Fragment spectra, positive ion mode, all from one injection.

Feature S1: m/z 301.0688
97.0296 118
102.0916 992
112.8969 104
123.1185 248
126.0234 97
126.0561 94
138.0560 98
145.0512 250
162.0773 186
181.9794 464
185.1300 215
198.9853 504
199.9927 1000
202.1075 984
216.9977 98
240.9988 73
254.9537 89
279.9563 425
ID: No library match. No confident formula. Elutes at 0.3 min.

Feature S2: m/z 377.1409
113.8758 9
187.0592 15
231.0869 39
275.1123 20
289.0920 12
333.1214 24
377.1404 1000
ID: Best ion formula, uncertain: C14H26NaO10+. (p = 0.50). Elutes at 1.8 min.

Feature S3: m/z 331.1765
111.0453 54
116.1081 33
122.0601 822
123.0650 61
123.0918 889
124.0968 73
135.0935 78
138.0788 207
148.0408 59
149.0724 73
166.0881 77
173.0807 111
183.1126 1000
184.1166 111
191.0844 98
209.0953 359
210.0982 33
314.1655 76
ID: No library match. Ranked ion formulas (unconfirmed): C17H23N4O3+ 0.34. Elutes at 1.7 min.

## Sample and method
Sample origin: Homo sapiens
Acquired on: Q Exactive
Study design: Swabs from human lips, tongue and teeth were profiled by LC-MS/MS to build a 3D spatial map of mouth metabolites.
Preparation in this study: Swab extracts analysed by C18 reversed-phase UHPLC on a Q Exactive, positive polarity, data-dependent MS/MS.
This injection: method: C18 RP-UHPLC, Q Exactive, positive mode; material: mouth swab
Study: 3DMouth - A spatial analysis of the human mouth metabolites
